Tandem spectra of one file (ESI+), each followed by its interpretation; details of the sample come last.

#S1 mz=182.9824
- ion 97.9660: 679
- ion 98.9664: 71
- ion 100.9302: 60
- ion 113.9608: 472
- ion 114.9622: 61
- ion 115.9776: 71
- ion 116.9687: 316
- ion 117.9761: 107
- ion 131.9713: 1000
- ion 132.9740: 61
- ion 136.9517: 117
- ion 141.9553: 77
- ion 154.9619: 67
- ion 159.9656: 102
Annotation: Reads as inorganic or metal-containing ion. (p = 0.80). Elutes at 752 s.

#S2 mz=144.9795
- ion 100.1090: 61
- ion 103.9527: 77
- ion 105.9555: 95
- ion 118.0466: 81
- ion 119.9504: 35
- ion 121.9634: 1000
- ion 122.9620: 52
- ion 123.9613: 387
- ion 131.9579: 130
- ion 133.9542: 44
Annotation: Reads as inorganic or metal-containing ion. (p = 0.80). Elutes at 733 s.

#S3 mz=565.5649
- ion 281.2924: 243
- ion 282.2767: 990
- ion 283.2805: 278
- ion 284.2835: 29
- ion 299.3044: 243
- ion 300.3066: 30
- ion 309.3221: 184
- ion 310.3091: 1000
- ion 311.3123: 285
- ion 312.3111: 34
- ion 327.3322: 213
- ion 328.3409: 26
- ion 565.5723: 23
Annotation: Ion formula C36H73N2O2+; adduct and structure open. A better scan would help confirm this. Elutes at 689 s.

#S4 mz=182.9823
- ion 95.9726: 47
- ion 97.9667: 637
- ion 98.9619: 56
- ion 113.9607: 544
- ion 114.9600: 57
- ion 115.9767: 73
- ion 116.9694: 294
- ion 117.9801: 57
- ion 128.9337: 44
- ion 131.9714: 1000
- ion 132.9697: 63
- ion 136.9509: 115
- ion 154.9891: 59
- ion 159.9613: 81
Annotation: Reads as inorganic or metal-containing ion. (p = 0.80). Elutes at 754 s.

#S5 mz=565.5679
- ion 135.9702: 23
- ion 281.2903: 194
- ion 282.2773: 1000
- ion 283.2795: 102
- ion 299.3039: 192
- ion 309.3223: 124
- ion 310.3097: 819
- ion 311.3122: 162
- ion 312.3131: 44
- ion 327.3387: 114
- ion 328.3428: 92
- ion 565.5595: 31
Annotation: Ion formula C36H73N2O2+; adduct and structure open. A better scan would help confirm this. Elutes at 687 s.

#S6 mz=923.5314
- ion 569.2156: 174
- ion 570.2225: 72
- ion 571.2288: 73
- ion 586.2339: 94 C36H32N3O5+
- ion 595.1943: 213 C34H28N4NaO5+
- ion 612.2166: 133
- ion 613.2116: 81
- ion 622.2529: 77
- ion 640.2685: 69
- ion 644.2467: 222 C37H37N2NaO7+•
- ion 645.2289: 1000 C35H34N4NaO7+
- ion 646.2415: 386
- ion 647.2437: 86
- ion 923.5309: 490 precursor
Annotation: C55H72N4NaO7+; most likely C55H72N4O7 as [M+Na]+. No structure assigned. A better scan would help confirm this. (p = 0.70). Elutes at 710 s.

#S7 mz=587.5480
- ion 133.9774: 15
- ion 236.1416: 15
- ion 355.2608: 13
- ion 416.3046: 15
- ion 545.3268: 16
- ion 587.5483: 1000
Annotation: Ion formula C36H72N2NaO2+; adduct and structure open. This ion alone may not settle the call. Elutes at 687 s.

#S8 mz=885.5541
- ion 547.2335: 855 C33H31N4O4+
- ion 548.2377: 244
- ion 549.2397: 74
- ion 575.2619: 21
- ion 579.2612: 97 C34H35N4O5+
- ion 580.2615: 33
- ion 606.2477: 279 C35H34N4O6+•
- ion 607.2551: 1000 C35H35N4O6+
- ion 608.2575: 353
- ion 609.2648: 89
- ion 857.5522: 26
- ion 858.5745: 22
- ion 885.5544: 246 precursor
Annotation: C55H73N4O6+; most likely C55H72N4O6 as [M+H]+. No structure assigned. Class: Tetrapyrroles and derivatives. (p = 0.90). Elutes at 688 s.
Structure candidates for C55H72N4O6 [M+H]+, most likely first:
C=CC1=C(C)C2=NC1=CC1=NC(=C(CC)C1=CO)C=c1[nH]c3c(c1C)C(=O)C(C(=O)OC)C=3C1=NC(=C2)C(C)C1CCC(=O)OCC=C(C)CCCC(C)CCCC(C)CCCC(C)C (0.30)
C=CC1=C(C)C2=NC1=CC1=NC(=CC3=NC4=C(C5=NC(=C2)C(C)C5CCC(=O)OCC=C(C)CCCC(C)CCCC(C)CCCC(C)C)C(O)(C(=O)OC)C(=O)C4=C3C)C(CC)=C1C (0.07)
C=CC1=C2C=C3N=C(C=c4[nH]c5c(c4C)C(=O)C(C(=O)OC)C=5C4=NC(=CC(=N2)C1=CO)C(C)C4CCC(=O)OCC=C(C)CCCC(C)CCCC(C)CCCC(C)C)C(CC)=C3C (0.04)
other (0.59)

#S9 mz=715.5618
- ion 142.9404: 57
- ion 177.0859: 54
- ion 203.1735: 54
- ion 205.0701: 74
- ion 251.0583: 55
- ion 309.2097: 110
- ion 415.2093: 54
- ion 433.3012: 63
- ion 437.3466: 68
- ion 459.3225: 1000 C30H44NaO2+
- ion 460.3279: 400
- ion 713.3465: 54
- ion 715.5625: 980 precursor
Annotation: Tentative composition C46H76NaO4+. This ion alone may not settle the call. (p = 0.79). Elutes at 719 s.

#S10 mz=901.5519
- ion 529.2317: 53 C31H33N2O6+
- ion 545.2177: 214 C33H29N4O4+
- ion 546.2155: 60
- ion 573.2189: 188
- ion 574.2198: 119 C36H32NO6+
- ion 605.2371: 1000 C35H33N4O6+
- ion 606.2408: 341
- ion 607.2482: 128
- ion 622.2353: 37
- ion 622.2823: 38
- ion 623.2497: 441 C35H35N4O7+
- ion 624.2500: 181
- ion 884.5241: 36
- ion 901.5593: 126
Annotation: Tentatively C=Cc1c(C)c2cc3nc(c4c5[nH]c(cc6nc(cc1[nH]2)C(C=O)=C6CC)c(C)c5C(=O)C4(O)C(=O)OC)C(CCC(=O)OCC=C(C)CCCC(C)CCCC(C)CCCC(C)C)C3C or a related isomer (C55H72N4O7, [M+H]+). Class: Tetrapyrroles and derivatives. (p = 0.52). Elutes at 708 s.
Structure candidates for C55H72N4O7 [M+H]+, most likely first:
C=Cc1c(C)c2cc3nc(c4c5[nH]c(cc6nc(cc1[nH]2)C(C=O)=C6CC)c(C)c5C(=O)C4(O)C(=O)OC)C(CCC(=O)OCC=C(C)CCCC(C)CCCC(C)CCCC(C)C)C3C (0.52)
other (0.48)

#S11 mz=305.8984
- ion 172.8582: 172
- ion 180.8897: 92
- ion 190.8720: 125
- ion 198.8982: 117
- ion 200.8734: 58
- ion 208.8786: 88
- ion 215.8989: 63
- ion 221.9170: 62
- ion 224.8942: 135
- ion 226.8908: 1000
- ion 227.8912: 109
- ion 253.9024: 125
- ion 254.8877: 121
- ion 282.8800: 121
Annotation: Reads as inorganic or metal-containing ion. (p = 0.80). Elutes at 751 s.

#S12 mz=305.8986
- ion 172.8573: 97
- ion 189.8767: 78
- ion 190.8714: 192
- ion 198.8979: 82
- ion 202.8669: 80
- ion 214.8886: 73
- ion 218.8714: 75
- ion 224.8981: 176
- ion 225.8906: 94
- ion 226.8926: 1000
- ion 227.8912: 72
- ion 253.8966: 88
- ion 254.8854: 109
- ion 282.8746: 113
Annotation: Reads as inorganic or metal-containing ion. (p = 0.65). Elutes at 750 s.

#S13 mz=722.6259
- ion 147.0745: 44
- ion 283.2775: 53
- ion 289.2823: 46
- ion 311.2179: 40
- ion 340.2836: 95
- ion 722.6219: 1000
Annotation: Ion formula C42H85NNaO6+; adduct and structure open. This ion alone may not settle the call. Elutes at 693 s.

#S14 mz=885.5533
- ion 547.2339: 643 C33H31N4O4+
- ion 548.2366: 185
- ion 549.2368: 59
- ion 579.2610: 28
- ion 606.2455: 68
- ion 607.2548: 1000 C35H35N4O6+
- ion 608.2564: 400
- ion 609.2598: 113
- ion 885.5510: 266 precursor
Annotation: C55H73N4O6+; most likely C55H72N4O6 as [M+H]+. No structure assigned. Class: Tetrapyrroles and derivatives. (p = 0.90). Elutes at 729 s.
Structure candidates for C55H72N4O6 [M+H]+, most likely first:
C=CC1=C(C)C2=NC1=CC1=NC(=C(CC)C1=CO)C=c1[nH]c3c(c1C)C(=O)C(C(=O)OC)C=3C1=NC(=C2)C(C)C1CCC(=O)OCC=C(C)CCCC(C)CCCC(C)CCCC(C)C (0.30)
C=CC1=C(C)C2=NC1=CC1=NC(=CC3=NC4=C(C5=NC(=C2)C(C)C5CCC(=O)OCC=C(C)CCCC(C)CCCC(C)CCCC(C)C)C(O)(C(=O)OC)C(=O)C4=C3C)C(CC)=C1C (0.07)
C=CC1=C2C=C3N=C(C=c4[nH]c5c(c4C)C(=O)C(C(=O)OC)C=5C4=NC(=CC(=N2)C1=CO)C(C)C4CCC(=O)OCC=C(C)CCCC(C)CCCC(C)CCCC(C)C)C(CC)=C3C (0.04)
other (0.59)

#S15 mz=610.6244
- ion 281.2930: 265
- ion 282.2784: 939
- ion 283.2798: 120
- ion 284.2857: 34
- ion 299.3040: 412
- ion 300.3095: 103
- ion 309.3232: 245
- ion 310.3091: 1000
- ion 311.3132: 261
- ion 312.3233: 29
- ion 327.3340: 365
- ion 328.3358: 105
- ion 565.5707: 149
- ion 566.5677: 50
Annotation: Ranked ion formulas (unconfirmed): C38H80N3O2+ 0.14. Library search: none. Elutes at 688 s.

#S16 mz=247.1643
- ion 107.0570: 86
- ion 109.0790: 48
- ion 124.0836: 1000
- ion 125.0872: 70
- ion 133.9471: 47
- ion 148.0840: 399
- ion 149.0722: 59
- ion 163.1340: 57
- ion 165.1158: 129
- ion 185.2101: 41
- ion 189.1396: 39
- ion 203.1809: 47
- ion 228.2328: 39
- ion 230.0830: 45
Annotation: Tentative composition C11H23N2O4+. A better scan would help confirm this. Elutes at 733 s.

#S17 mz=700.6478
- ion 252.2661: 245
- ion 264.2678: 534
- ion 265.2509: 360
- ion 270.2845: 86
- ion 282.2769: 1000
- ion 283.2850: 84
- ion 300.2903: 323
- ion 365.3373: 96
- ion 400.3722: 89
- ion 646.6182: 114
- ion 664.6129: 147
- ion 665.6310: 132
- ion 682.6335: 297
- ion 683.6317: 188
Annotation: Ion formula C42H86NO6+; adduct and structure open. A better scan would help confirm this. Elutes at 692 s.

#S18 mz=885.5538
- ion 547.2324: 540 C33H31N4O4+
- ion 548.2354: 232
- ion 549.2344: 36
- ion 575.2241: 21
- ion 579.2576: 25
- ion 591.2566: 31
- ion 606.2542: 55
- ion 607.2536: 1000 C35H35N4O6+
- ion 608.2558: 405
- ion 609.2604: 115
- ion 885.5508: 255 precursor
Annotation: C55H73N4O6+; most likely C55H72N4O6 as [M+H]+. No structure assigned. (p = 0.90). Elutes at 728 s.
Structure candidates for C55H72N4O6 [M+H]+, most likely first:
C=CC1=C(C)C2=NC1=CC1=NC(=C(CC)C1=CO)C=c1[nH]c3c(c1C)C(=O)C(C(=O)OC)C=3C1=NC(=C2)C(C)C1CCC(=O)OCC=C(C)CCCC(C)CCCC(C)CCCC(C)C (0.30)
C=CC1=C(C)C2=NC1=CC1=NC(=CC3=NC4=C(C5=NC(=C2)C(C)C5CCC(=O)OCC=C(C)CCCC(C)CCCC(C)CCCC(C)C)C(O)(C(=O)OC)C(=O)C4=C3C)C(CC)=C1C (0.07)
C=CC1=C2C=C3N=C(C=c4[nH]c5c(c4C)C(=O)C(C(=O)OC)C=5C4=NC(=CC(=N2)C1=CO)C(C)C4CCC(=O)OCC=C(C)CCCC(C)CCCC(C)CCCC(C)C)C(CC)=C3C (0.04)
other (0.59)

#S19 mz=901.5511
- ion 517.2303: 61 C30H33N2O6+
- ion 545.2211: 219 C35H31NO5+•
- ion 546.2272: 59
- ion 573.2162: 204 C36H31NO6+•
- ion 574.2241: 73 C36H32NO6+
- ion 579.2132: 74 C34H31N2O7+
- ion 605.2402: 1000 C35H33N4O6+
- ion 606.2442: 267
- ion 607.2476: 362
- ion 608.2576: 64
- ion 622.2654: 224 C37H38N2O7+•
- ion 623.2511: 798 C35H35N4O7+
- ion 624.2549: 315
- ion 625.2714: 81
Annotation: C55H73N4O7+; most likely C55H72N4O7 as [M+H]+. No structure assigned. A better scan would help confirm this. (p = 0.75). Elutes at 711 s.
Structure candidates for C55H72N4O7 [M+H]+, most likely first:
C=Cc1c(C)c2cc3nc(c4c5[nH]c(cc6nc(cc1[nH]2)C(C=O)=C6CC)c(C)c5C(=O)C4(O)C(=O)OC)C(CCC(=O)OCC=C(C)CCCC(C)CCCC(C)CCCC(C)C)C3C (0.37)
other (0.63)

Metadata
Source: Atta texana
Acquired on: maXis
Extract: dichloromethane-methanol (2:1)
Material: fungus garden
Method: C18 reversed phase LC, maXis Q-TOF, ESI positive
Setting: fungus garden layer C
Title: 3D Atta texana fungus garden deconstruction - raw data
